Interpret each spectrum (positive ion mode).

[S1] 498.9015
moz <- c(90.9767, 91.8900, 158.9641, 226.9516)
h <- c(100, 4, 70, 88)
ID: Likely salt cluster ion: C7H3O10F6Na6+. It comes off at 7.0 min.

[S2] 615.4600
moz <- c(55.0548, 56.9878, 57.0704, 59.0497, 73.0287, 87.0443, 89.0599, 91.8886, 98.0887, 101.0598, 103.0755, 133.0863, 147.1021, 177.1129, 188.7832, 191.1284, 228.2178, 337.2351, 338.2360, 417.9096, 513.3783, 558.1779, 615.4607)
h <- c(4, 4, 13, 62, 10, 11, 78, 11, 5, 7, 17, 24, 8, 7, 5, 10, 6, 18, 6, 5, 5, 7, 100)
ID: Best ion formula, uncertain: C36H64NaO6+. This scan alone may not settle the call. It comes off at 7.1 min.
Fragment ions: 55.0548 C4H7+; 57.0704 C4H9+; 59.0497 C3H7O+; 73.0287 C3H5O2+; 87.0443 C4H7O2+; 101.0598 C5H9O2+; 103.0755 C5H11O2+; 147.1021 C7H15O3+; 191.1284 C9H19O4+; 337.2351 C18H34NaO4+; 615.4607 precursor

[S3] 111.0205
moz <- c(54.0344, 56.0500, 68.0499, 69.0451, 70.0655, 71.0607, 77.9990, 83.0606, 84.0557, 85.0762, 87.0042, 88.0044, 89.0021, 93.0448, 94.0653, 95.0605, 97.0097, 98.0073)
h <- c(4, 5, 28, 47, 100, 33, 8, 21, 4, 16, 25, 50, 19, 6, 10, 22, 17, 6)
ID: No formula scored well. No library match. It comes off at 7.1 min.

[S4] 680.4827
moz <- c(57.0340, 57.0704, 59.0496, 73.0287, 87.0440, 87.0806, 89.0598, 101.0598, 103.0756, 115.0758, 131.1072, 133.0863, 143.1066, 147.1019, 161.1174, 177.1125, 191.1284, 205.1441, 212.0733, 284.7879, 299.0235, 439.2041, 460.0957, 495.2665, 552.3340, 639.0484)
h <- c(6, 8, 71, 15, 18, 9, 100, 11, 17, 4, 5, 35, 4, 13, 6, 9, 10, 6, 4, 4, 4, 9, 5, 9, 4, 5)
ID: Fragments with one fitting formula: 161.1174 C8H17O3+, 147.1019 C7H15O3+, 133.0863 C6H13O3+, 103.0756 C5H11O2+, 101.0598 C5H9O2+, 89.0598 C4H9O2+, 87.0806 C5H11O+, 87.0440 C4H7O2+, 73.0287 C3H5O2+, 59.0496 C3H7O+, 57.0704 C4H9+, 57.0340 C3H5O+. No formula scored well. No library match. It comes off at 7.2 min.

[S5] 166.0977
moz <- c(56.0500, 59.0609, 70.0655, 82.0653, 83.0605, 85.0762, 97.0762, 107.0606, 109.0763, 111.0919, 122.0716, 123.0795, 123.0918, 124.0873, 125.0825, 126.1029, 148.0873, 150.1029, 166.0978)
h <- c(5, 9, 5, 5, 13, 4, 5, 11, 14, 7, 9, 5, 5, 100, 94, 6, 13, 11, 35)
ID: Likely formula C8H11N3O ([M+H]+, ion C8H12N3O+). It comes off at 7.2 min.
Possible structures for C8H11N3O [M+H]+ (probability): N-(2,5-dimethylpyrimidin-4-yl)acetamide, CC(=O)Nc1nc(C)ncc1C (in silico): 0.09; CC(=O)Nc1cnc(C)nc1C (in silico): 0.04; CC(=O)Nc1nc(C)cnc1C (in silico): 0.04; none of these: 0.83
Fragment ions: 56.0500 C3H6N+ (C5H6N2O lost); 59.0609 C2H7N2+ (C6H5NO lost); 70.0655 C4H8N+ (C4H4N2O lost); 82.0653 C5H8N+ (C3H4N2O lost); 83.0605 C4H7N2+ (C4H5NO lost); 85.0762 C4H9N2+ (C4H3NO lost); 97.0762 C5H9N2+ (C3H3NO lost); 107.0606 C6H7N2+ (C2H5NO lost); 109.0763 C6H9N2+ (C2H3NO lost); 111.0919 C6H11N2+ (C2HNO lost); 122.0716 C6H8N3+ (C2H4O lost); 123.0918 C7H11N2+ (HNCO lost); 124.0873 C6H10N3+ (C2H2O lost); 148.0873 C8H10N3+ (H2O lost); 166.0978 precursor

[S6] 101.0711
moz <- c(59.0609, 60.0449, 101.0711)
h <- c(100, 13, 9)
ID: Likely formula C4H8N2O ([M+H]+, ion C4H9N2O+). Likely class: Carboxylic acids and derivatives. It comes off at 7.2 min.
Possible structures for C4H8N2O [M+H]+ (probability): N-(1-aminoethylidene)acetamide, CC(=O)N=C(C)N: 0.20; N-(methyliminomethyl)acetamide, CN=CNC(C)=O: 0.05; none of these: 0.75
Fragment ions: 59.0609 C2H7N2+ (C2H2O lost); 60.0449 C2H6NO+ (C2H3N lost); 101.0711 precursor

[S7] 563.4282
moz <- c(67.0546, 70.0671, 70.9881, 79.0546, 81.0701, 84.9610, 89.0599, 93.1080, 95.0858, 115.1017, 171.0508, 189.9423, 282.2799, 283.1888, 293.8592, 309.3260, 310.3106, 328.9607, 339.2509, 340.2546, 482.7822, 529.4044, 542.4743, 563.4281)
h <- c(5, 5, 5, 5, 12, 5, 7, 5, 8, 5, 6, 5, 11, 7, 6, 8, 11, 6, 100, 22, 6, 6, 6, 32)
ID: Fragments with one fitting formula: 95.0858 C7H11+, 89.0599 C4H9O2+, 81.0701 C6H9+, 67.0546 C5H7+. No formula scored well. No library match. It comes off at 7.2 min.

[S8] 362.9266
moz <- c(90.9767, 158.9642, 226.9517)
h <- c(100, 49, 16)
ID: Likely salt cluster ion: C5H5O10Na6+. It comes off at 7.2 min.

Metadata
Source: Homo sapiens
Instrument: Q Exactive
Study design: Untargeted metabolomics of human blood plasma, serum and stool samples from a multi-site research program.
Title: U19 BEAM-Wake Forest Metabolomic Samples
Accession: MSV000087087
